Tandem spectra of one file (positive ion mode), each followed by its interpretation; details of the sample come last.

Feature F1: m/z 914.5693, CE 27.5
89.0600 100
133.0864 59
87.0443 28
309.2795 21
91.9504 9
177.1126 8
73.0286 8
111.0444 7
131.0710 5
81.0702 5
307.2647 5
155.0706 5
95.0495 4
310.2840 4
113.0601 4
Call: Fragments with one fitting formula: 89.0600 C4H9O2+, 87.0443 C4H7O2+, 73.0286 C3H5O2+. Formula: undetermined. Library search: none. Eluted at 152 s.

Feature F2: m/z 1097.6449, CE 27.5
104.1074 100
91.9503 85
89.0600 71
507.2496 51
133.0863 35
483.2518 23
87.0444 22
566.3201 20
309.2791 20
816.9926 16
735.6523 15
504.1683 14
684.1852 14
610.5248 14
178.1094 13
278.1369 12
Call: Fragments with one fitting formula: 104.1074 C5H14NO+, 89.0600 C4H9O2+, 87.0444 C4H7O2+. Formula: undetermined. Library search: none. Eluted at 157 s.

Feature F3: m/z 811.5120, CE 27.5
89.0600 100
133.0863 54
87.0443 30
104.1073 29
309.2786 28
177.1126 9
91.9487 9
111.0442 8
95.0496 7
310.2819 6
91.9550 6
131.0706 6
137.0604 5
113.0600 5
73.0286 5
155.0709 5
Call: Fragments with one fitting formula: 104.1073 C5H14NO+, 89.0600 C4H9O2+, 87.0443 C4H7O2+. Formula: undetermined. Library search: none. Eluted at 157 s.

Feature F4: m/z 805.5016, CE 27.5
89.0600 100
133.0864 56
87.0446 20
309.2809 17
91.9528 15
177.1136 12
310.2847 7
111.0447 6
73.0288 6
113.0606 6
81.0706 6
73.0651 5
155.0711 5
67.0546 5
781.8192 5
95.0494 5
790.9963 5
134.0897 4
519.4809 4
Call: Fragments with one fitting formula: 89.0600 C4H9O2+, 87.0446 C4H7O2+, 73.0288 C3H5O2+. Formula: undetermined. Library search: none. Eluted at 151 s.

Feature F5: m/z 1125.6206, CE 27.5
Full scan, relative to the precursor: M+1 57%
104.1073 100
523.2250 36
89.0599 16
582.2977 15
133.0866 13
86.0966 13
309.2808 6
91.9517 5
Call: Fragments with one fitting formula: 104.1073 C5H14NO+, 89.0599 C4H9O2+, 86.0966 C5H12N+. Formula: undetermined. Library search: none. Eluted at 153 s.

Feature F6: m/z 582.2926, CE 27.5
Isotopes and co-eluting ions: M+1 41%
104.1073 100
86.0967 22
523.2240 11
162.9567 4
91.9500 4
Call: Mass differences fit C3H9N to 523.2240. Fragments with one fitting formula: 104.1073 C5H14NO+, 86.0967 C5H12N+. Tentative formulas, best first: C26H48NO11S+ (score 0.10, explains 91%). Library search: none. Eluted at 153 s.

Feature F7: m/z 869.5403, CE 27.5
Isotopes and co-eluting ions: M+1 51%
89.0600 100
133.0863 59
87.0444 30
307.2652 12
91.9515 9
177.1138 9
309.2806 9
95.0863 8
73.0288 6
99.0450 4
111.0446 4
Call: Fragments with one fitting formula: 95.0863 C7H11+, 89.0600 C4H9O2+, 87.0444 C4H7O2+. Formula: undetermined. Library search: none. Eluted at 151 s.

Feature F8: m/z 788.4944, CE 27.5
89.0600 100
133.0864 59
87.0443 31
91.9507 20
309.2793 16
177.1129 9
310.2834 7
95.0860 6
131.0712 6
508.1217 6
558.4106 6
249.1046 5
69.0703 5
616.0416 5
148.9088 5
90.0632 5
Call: Fragments with one fitting formula: 95.0860 C7H11+, 89.0600 C4H9O2+, 87.0443 C4H7O2+. Formula: undetermined. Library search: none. The spectrum may be mixed. Eluted at 154 s.

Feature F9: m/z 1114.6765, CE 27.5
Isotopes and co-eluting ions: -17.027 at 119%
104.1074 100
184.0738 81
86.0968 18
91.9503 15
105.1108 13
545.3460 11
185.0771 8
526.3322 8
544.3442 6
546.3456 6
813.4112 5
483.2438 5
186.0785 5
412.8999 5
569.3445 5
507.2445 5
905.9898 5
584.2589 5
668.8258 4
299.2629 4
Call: Fragments with one fitting formula: 104.1074 C5H14NO+, 86.0968 C5H12N+. Formula: undetermined. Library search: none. Eluted at 153 s.

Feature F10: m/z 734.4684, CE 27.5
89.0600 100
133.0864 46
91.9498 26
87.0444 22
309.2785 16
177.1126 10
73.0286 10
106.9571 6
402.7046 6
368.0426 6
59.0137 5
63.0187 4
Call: Best ion formula, uncertain: C37H68NO13+. The call may need more than this one scan. Eluted at 153 s.

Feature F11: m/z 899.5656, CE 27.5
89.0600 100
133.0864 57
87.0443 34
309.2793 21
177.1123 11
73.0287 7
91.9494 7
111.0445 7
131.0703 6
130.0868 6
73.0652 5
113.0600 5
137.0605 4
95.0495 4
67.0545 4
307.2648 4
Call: Fragments with one fitting formula: 89.0600 C4H9O2+, 87.0443 C4H7O2+, 73.0287 C3H5O2+. Formula: undetermined. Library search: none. Eluted at 153 s.

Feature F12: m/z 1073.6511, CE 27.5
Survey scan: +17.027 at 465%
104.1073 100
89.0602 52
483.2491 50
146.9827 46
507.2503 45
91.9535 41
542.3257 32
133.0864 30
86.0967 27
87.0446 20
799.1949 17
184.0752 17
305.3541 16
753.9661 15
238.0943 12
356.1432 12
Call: Fragments with one fitting formula: 104.1073 C5H14NO+, 89.0602 C4H9O2+, 86.0967 C5H12N+. Formula: undetermined. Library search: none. Eluted at 151 s.

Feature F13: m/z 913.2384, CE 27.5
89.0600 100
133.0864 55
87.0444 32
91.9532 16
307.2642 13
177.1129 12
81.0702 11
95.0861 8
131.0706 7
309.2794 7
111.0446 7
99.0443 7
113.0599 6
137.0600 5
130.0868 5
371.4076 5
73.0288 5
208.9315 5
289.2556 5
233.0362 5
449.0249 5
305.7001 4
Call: Fragments with one fitting formula: 89.0600 C4H9O2+, 87.0444 C4H7O2+, 81.0702 C6H9+. Formula: undetermined. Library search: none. The spectrum may be mixed. Eluted at 157 s.

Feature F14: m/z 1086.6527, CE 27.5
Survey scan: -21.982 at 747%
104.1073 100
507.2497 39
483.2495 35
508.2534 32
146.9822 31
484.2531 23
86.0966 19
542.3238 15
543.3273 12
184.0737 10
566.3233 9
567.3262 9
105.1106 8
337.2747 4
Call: Fragments with one fitting formula: 104.1073 C5H14NO+, 86.0966 C5H12N+. Formula: undetermined. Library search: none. Eluted at 153 s.

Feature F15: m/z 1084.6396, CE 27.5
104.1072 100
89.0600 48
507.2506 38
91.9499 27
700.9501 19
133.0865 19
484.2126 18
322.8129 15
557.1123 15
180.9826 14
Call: Fragments with one fitting formula: 104.1072 C5H14NO+, 89.0600 C4H9O2+. Formula: undetermined. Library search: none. Eluted at 152 s.

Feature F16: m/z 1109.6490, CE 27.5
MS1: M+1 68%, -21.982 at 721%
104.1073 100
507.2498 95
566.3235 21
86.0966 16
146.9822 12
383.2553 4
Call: Best ion formula, uncertain: C56H100N2NaO14P2+. Class: Glycerophospholipids. Eluted at 153 s.

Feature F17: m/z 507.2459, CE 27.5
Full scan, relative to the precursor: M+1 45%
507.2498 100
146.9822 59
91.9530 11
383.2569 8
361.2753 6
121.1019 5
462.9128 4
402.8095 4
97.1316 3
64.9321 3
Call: Best ion formula, uncertain: C25H41NaO7P+. Another ion of the same compound would help confirm this. Eluted at 153 s.

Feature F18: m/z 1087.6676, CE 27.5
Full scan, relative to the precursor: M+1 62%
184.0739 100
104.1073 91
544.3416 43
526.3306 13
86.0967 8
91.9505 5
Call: Best ion formula, uncertain: C56H101N2O14P2+. Eluted at 156 s.

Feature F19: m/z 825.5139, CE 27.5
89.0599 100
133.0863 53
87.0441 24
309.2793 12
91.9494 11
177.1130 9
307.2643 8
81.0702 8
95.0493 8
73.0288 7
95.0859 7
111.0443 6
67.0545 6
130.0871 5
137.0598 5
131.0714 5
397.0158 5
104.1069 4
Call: Fragments with one fitting formula: 89.0599 C4H9O2+, 87.0441 C4H7O2+, 81.0702 C6H9+. Formula: undetermined. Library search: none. Eluted at 154 s.

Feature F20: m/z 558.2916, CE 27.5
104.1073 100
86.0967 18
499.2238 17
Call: A weak lead: LPC 18:2, C26H50NO7P, [M+K]+. A better scan would help confirm this. Eluted at 157 s.

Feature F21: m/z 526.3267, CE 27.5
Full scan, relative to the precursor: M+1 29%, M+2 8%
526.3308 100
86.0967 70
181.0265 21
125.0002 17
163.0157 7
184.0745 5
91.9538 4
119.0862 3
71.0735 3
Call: A weak lead: LPC 20:4, C28H50NO7P, [M+H-H2O]+. Another ion of the same compound would help confirm this. Eluted at 153 s.

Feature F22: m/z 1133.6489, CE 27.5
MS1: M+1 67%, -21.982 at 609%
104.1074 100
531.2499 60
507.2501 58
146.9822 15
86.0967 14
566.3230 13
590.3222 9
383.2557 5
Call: Fragments with one fitting formula: 104.1074 C5H14NO+, 86.0967 C5H12N+. Formula: undetermined. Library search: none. Eluted at 151 s.

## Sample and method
Organism or sample type: Mus musculus
Mass spectrometer: Thermo Q Exactive Orbitrap
Sample metadata: medium: high-fat diet; treatment: vehicle; material: blood plasma; diet: HFD; sample source: Plasma; chromatography: Reversed phase; Thermo Acclaim C30 (150 x 2.1mm,3um)
Project: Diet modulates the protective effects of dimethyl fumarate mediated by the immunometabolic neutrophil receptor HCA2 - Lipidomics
